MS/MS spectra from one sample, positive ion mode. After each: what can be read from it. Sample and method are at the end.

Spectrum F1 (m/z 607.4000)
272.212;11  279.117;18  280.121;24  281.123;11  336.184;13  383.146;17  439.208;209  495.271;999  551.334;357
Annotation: Ion C38H56O4P+, likely [M+H]+ of C38H55O4P; structure open. This scan alone may not settle the call. Confidence 0.76. RT = 66.2 min.
Possible structures for C38H55O4P [M+H]+ (probability): CC(C)(C)c1ccc(OP(=O)(Oc2ccc(C(C)(C)C)cc2C(C)(C)C)Oc2ccc(C(C)(C)C)cc2C(C)(C)C)cc1 (in silico): 0.11 | (2-tert-butylphenyl) bis(2,4-ditert-butylphenyl) phosphate, CC(C)(C)c1ccc(OP(=O)(Oc2ccccc2C(C)(C)C)Oc2ccc(C(C)(C)C)cc2C(C)(C)C)c(C(C)(C)C)c1: 0.03 | something else: 0.86
Peak formulas, by exact mass: 551.334 = C34H48O4P+ (loss of C4H8) | 495.271 = C30H40O4P+ (loss of C8H16) | 439.208 = C26H32O4P+ (loss of C12H24)

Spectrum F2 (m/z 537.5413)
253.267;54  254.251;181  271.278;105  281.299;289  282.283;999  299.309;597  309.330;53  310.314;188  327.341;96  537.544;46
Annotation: Ion C34H69N2O2+, likely [M+H]+ of C34H68N2O2; structure open. Confidence 0.99. RT = 66.3 min.
Possible structures for C34H68N2O2 [M+H]+ (probability): N-[2-(hexadecanoylamino)ethyl]hexadecanamide, CCCCCCCCCCCCCCCC(=O)NCCNC(=O)CCCCCCCCCCCCCCC: 0.30 | CCCCCCCCCCCCCCCCCC(=O)NCCNC(=O)CCCCCCCCCCCCC (in silico): 0.04 | something else: 0.66
Peak formulas, by exact mass: 537.544 = precursor | 327.341 = C20H43N2O+ | 310.314 = C20H40NO+ | 309.330 = C20H41N2+ | 299.309 = C18H39N2O+ | 282.283 = C18H36NO+ | 281.299 = C18H37N2+ | 271.278 = C16H35N2O+ | 254.251 = C16H32NO+ | 253.267 = C16H33N2+

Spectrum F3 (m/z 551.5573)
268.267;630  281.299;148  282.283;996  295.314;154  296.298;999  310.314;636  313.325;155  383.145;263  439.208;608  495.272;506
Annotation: Tentatively N-[2-(hexadecanoylamino)ethyl]heptadecanamide, CCCCCCCCCCCCCCCCC(=O)NCCNC(=O)CCCCCCCCCCCCCCC or a related isomer (C35H70N2O2, [M+H]+). Confidence 0.52. RT = 66.4 min.
Possible structures for C35H70N2O2 [M+H]+ (probability): N-[2-(hexadecanoylamino)ethyl]heptadecanamide, CCCCCCCCCCCCCCCCC(=O)NCCNC(=O)CCCCCCCCCCCCCCC: 0.33 | N-[3-(hexadecanoylamino)propyl]hexadecanamide, CCCCCCCCCCCCCCCC(=O)NCCCNC(=O)CCCCCCCCCCCCCCC: 0.08 | something else: 0.59
Peak formulas, by exact mass: 313.325 = C19H41N2O+ | 310.314 = C20H40NO+ | 296.298 = C19H38NO+ | 295.314 = C19H39N2+ | 282.283 = C18H36NO+ | 281.299 = C18H37N2+ | 268.267 = C17H34NO+

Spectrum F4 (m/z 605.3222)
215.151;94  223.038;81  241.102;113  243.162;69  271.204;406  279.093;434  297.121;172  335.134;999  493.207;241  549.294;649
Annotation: Likely Bis (2,4-di-tert-butylphenyl) pentaerythritol diphosphite, CC(C)(C)c1ccc(OP2OCC3(CO2)COP(Oc2ccc(C(C)(C)C)cc2C(C)(C)C)OC3)c(C(C)(C)C)c1 (C33H50O6P2, [M+H]+). Class: Benzene and substituted derivatives. This scan alone may not settle the call. Confidence 0.73. RT = 66.5 min.
Possible structures for C33H50O6P2 [M+H]+ (probability): Bis (2,4-di-tert-butylphenyl) pentaerythritol diphosphite, CC(C)(C)c1ccc(OP2OCC3(CO2)COP(Oc2ccc(C(C)(C)C)cc2C(C)(C)C)OC3)c(C(C)(C)C)c1: 0.73 | something else: 0.27
Peak formulas, by exact mass: 549.294 = C30H47O5P2+ (loss of C3H4O)

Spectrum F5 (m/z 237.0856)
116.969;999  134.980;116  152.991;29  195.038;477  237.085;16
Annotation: Reads as calcium adduct ion (CaC8H21O3S+). Confidence 0.93. RT = 66.5 min

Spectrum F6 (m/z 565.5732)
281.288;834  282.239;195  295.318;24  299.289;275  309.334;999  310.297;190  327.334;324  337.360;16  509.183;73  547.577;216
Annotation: Composition C36H73N2O2+; not identified further. This scan alone may not settle the call. Some main peaks are unassigned, so the spectrum may be mixed. RT = 66.5 min

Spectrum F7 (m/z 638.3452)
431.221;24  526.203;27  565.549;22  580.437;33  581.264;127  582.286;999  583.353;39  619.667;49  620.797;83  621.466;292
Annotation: Ion formula probably C33H54NO7P2+. Another ion of the same compound would help confirm this. Confidence 0.53. RT = 66.6 min.
Peak formulas, by exact mass: 582.286 = C29H46NO7P2+ (loss of C4H8)

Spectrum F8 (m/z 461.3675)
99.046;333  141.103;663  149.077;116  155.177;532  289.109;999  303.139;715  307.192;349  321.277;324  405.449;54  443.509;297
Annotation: Ion formula probably C29H49O4+. This scan alone may not settle the call. Some main peaks are unassigned, so the spectrum may be mixed. RT = 66.6 min

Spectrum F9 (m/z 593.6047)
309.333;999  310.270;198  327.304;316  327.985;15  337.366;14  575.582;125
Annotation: Ion C38H77N2O2+, likely [M+H]+ of C38H76N2O2; structure open. This scan alone may not settle the call. Confidence 0.71. RT = 66.7 min.
Possible structures for C38H76N2O2 [M+H]+ (probability): CCCCCCCCCCCCCCCCCC(=O)NCCNC(=O)CCCCCCCCCCCCCCCCC: 0.35 | CC(C)CCCCCCCCCCCCCCC(=O)NCCNC(=O)CCCCCCCCCCCCCCC(C)C: 0.03 | something else: 0.62
Peak formulas, by exact mass: 327.304 = C19H39N2O2+ | 309.333 = C20H41N2+

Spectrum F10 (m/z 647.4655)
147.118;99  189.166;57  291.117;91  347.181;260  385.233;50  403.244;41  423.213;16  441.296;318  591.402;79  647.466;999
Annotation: Tentatively Irgafos 168, CC(C)(C)c1ccc(OP(Oc2ccc(C(C)(C)C)cc2C(C)(C)C)Oc2ccc(C(C)(C)C)cc2C(C)(C)C)c(C(C)(C)C)c1 or a related isomer (C42H63O3P, [M+H]+). Class: Benzene and substituted derivatives. Confidence 0.62. RT = 66.7 min.
Possible structures for C42H63O3P [M+H]+ (probability): Irgafos 168, CC(C)(C)c1ccc(OP(Oc2ccc(C(C)(C)C)cc2C(C)(C)C)Oc2ccc(C(C)(C)C)cc2C(C)(C)C)c(C(C)(C)C)c1: 0.31 | tris(3,5-ditert-butylphenyl) phosphite, CC(C)(C)c1cc(OP(Oc2cc(C(C)(C)C)cc(C(C)(C)C)c2)Oc2cc(C(C)(C)C)cc(C(C)(C)C)c2)cc(C(C)(C)C)c1: 0.04 | something else: 0.65
Peak formulas, by exact mass: 647.466 = precursor | 591.402 = C38H56O3P+ (loss of C4H8) | 423.213 = C26H32O3P+ | 403.244 = C24H36O3P+ | 189.166 = C14H21+ | 147.118 = C11H15+

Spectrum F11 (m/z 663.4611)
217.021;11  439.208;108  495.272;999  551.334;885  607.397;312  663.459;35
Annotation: Likely Tris(2,4-di-tert-butylphenyl)phosphate, CC(C)(C)c1ccc(OP(=O)(Oc2ccc(C(C)(C)C)cc2C(C)(C)C)Oc2ccc(C(C)(C)C)cc2C(C)(C)C)c(C(C)(C)C)c1 (C42H63O4P, [M+H]+). Class: Organic phosphoric acids and derivatives. Confidence 0.80. RT = 66.8 min.
Possible structures for C42H63O4P [M+H]+ (probability): Tris(2,4-di-tert-butylphenyl)phosphate, CC(C)(C)c1ccc(OP(=O)(Oc2ccc(C(C)(C)C)cc2C(C)(C)C)Oc2ccc(C(C)(C)C)cc2C(C)(C)C)c(C(C)(C)C)c1: 0.80 | tris(3,5-ditert-butylphenyl) phosphate, CC(C)(C)c1cc(OP(=O)(Oc2cc(C(C)(C)C)cc(C(C)(C)C)c2)Oc2cc(C(C)(C)C)cc(C(C)(C)C)c2)cc(C(C)(C)C)c1: 0.04 | something else: 0.16
Peak formulas, by exact mass: 663.459 = precursor | 607.397 = C38H56O4P+ (loss of C4H8) | 551.334 = C34H48O4P+ (loss of C8H16) | 495.272 = C30H40O4P+ (loss of C12H24) | 439.208 = C26H32O4P+

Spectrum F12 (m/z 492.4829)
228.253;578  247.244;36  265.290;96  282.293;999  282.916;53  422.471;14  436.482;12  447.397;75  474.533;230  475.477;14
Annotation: Composition C32H62NO2+; not identified further. This scan alone may not settle the call. Confidence 0.97. RT = 66.8 min.
Peak formulas, by exact mass: 265.290 = C19H37+

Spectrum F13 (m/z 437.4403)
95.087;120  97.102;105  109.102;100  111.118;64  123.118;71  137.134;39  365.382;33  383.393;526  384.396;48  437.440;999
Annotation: Fragments with one fitting formula: 111.118 C8H15+, 97.102 C7H13+. Tentative formulas, best first: C29H57O2+ (score 0.37, explains 95%). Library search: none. RT = 66.9 min

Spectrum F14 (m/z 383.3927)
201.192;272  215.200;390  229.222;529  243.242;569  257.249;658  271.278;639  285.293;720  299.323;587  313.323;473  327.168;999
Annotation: Ion formula probably C25H51O2+. This scan alone may not settle the call. Some main peaks are unassigned, so the spectrum may be mixed. RT = 67.0 min

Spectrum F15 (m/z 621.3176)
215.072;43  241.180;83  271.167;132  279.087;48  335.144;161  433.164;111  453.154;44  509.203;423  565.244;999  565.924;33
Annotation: Composition C33H51O7P2+; not identified further. This scan alone may not settle the call. RT = 67.0 min

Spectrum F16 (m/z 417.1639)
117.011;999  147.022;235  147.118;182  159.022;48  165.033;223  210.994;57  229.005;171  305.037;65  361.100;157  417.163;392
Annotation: Tentatively CC(C)(C)c1ccc(OP2OCC3(COP(O)OC3)CO2)c(C(C)(C)C)c1 or a related isomer (C19H30O6P2, [M+H]+). Confidence 0.52. RT = 67.0 min.
Possible structures for C19H30O6P2 [M+H]+ (probability): CC(C)(C)c1ccc(OP2OCC3(COP(O)OC3)CO2)c(C(C)(C)C)c1: 0.35 | CC(C)(C)c1cccc(C(C)(C)C)c1OP1OCC2(COP(O)OC2)CO1 (in silico): 0.03 | something else: 0.62
Peak formulas, by exact mass: 417.163 = precursor | 361.100 = C15H23O6P2+ (loss of C4H8) | 305.037 = C11H15O6P2+ (loss of C8H16) | 159.022 = C6H8O3P+ | 147.118 = C11H15+ | 147.022 = C5H8O3P+

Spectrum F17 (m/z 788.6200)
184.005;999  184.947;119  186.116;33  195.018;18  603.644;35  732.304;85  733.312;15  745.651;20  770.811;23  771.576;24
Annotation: Ion formula probably C44H87NO8P+. This scan alone may not settle the call. Some main peaks are unassigned, so the spectrum may be mixed. RT = 67.1 min

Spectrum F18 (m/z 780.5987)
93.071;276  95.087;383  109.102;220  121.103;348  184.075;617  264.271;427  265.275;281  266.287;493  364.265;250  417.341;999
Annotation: Ion formula probably C45H83NO7P+. This scan alone may not settle the call. Confidence 0.76. RT = 67.2 min.
Peak formulas, by exact mass: 417.341 = C27H45O3+ | 266.287 = C18H36N+ | 264.271 = C18H34N+ | 184.075 = C5H15NO4P+ | 121.103 = C9H13+ | 109.102 = C8H13+ | 95.087 = C7H11+ | 93.071 = C7H9+

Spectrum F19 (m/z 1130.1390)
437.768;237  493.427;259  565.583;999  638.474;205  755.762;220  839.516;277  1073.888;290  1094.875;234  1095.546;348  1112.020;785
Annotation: Ion formula probably C72H145N4O4+. Another ion of the same compound would help confirm this. RT = 67.3 min

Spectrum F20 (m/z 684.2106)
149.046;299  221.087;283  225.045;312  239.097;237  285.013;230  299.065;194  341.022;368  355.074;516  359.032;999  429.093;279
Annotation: Likely siloxane background ion. Confidence 0.95. RT = 67.3 min

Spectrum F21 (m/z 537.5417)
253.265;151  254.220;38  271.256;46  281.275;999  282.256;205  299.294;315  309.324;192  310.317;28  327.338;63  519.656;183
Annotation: Tentatively N-[2-(hexadecanoylamino)ethyl]hexadecanamide, CCCCCCCCCCCCCCCC(=O)NCCNC(=O)CCCCCCCCCCCCCCC or a related isomer (C34H68N2O2, [M+H]+). Class: Fatty Acyls. This scan alone may not settle the call. Confidence 0.52. RT = 67.4 min.
Possible structures for C34H68N2O2 [M+H]+ (probability): N-[2-(hexadecanoylamino)ethyl]hexadecanamide, CCCCCCCCCCCCCCCC(=O)NCCNC(=O)CCCCCCCCCCCCCCC: 0.52 | CCCCCCCCCCCCCCCCCC(=O)NCCNC(=O)CCCCCCCCCCCCC (in silico): 0.04 | something else: 0.44
Peak formulas, by exact mass: 327.338 = C20H43N2O+ | 299.294 = C19H39O2+ | 253.265 = C16H33N2+

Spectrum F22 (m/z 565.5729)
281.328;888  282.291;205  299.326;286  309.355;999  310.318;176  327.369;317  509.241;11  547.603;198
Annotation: Composition C36H73N2O2+; not identified further. This scan alone may not settle the call. Some main peaks are unassigned, so the spectrum may be mixed. RT = 67.5 min

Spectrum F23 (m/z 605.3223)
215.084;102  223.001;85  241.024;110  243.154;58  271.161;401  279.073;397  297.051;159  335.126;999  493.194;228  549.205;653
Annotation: Composition C33H51O6P2+; not identified further. This scan alone may not settle the call. RT = 67.5 min

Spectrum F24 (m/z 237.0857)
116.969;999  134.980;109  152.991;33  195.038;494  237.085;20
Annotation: Reads as calcium adduct ion (CaC8H21O3S+). Confidence 0.93. RT = 67.6 min

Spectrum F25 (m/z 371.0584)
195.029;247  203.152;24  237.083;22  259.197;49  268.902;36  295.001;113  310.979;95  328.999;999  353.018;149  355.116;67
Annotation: Likely inorganic or metal-containing ion. This scan alone may not settle the call. Confidence 0.75. RT = 67.6 min

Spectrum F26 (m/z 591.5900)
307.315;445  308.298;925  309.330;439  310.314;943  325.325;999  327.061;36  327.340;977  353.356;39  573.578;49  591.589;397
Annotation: Tentatively N-[2-[[(Z)-octadec-9-enoyl]amino]ethyl]octadecanamide, CCCCCCCCC=CCCCCCCCC(=O)NCCNC(=O)CCCCCCCCCCCCCCCCC or a related isomer (C38H74N2O2, [M+H]+). Class: Fatty Acyls. Confidence 0.63. RT = 67.6 min.
Possible structures for C38H74N2O2 [M+H]+ (probability): N-[2-[[(Z)-octadec-9-enoyl]amino]ethyl]octadecanamide, CCCCCCCCC=CCCCCCCCC(=O)NCCNC(=O)CCCCCCCCCCCCCCCCC: 0.63 | something else: 0.37
Peak formulas, by exact mass: 591.589 = precursor | 573.578 = C38H73N2O+ (loss of H2O) | 327.340 = C20H43N2O+ | 325.325 = C20H41N2O+ | 310.314 = C20H40NO+ | 309.330 = C20H41N2+ | 308.298 = C20H38NO+ | 307.315 = C20H39N2+

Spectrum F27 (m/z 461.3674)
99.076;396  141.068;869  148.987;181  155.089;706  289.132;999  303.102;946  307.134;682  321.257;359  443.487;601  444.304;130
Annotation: Composition C29H49O4+; not identified further. This scan alone may not settle the call. Some main peaks are unassigned, so the spectrum may be mixed. RT = 67.7 min

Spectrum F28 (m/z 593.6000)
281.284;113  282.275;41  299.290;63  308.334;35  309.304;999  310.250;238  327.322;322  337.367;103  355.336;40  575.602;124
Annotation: [M+H]+ of C38H76N2O2; probably CCCCCCCCCCCCCCCCCC(=O)NCCNC(=O)CCCCCCCCCCCCCCCCC or a near isomer. Class: Fatty Acyls. This scan alone may not settle the call. Confidence 0.71. RT = 67.7 min.
Possible structures for C38H76N2O2 [M+H]+ (probability): CCCCCCCCCCCCCCCCCC(=O)NCCNC(=O)CCCCCCCCCCCCCCCCC: 0.71 | something else: 0.29
Peak formulas, by exact mass: 355.336 = C21H43N2O2+ | 281.284 = C19H37O+

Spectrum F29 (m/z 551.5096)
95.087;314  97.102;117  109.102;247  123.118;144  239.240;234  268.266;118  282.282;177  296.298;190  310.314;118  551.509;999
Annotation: Ion formula probably C35H67O4+. This scan alone may not settle the call. Confidence 0.66. RT = 67.7 min.
Peak formulas, by exact mass: 551.509 = precursor | 239.240 = C16H31O+ | 123.118 = C9H15+ | 109.102 = C8H13+ | 97.102 = C7H13+ | 95.087 = C7H11+

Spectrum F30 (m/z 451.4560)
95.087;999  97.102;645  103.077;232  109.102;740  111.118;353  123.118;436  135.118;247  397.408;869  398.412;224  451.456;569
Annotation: Tentative formulas, best first: C30H59O2+ (score 0.52, explains 100%). If C30H59O2+: fragment formulas: 397.408 C26H53O2+, 135.118 C10H15+, 123.118 C9H15+, 111.118 C8H15+, 109.102 C8H13+, 103.077 C5H11O2+, 97.102 C7H13+, 95.087 C7H11+. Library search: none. RT = 67.8 min

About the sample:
Organism: Mus musculus
Acquired on: LTQ Orbitrap Velos
Preparation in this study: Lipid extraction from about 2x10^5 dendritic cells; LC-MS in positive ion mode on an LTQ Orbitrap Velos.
Sample metadata: treatment: West Nile virus wild type (WNV-NY); time: 12 h; method: lipidomics, positive mode, LTQ Orbitrap Velos; material: dendritic cells
Data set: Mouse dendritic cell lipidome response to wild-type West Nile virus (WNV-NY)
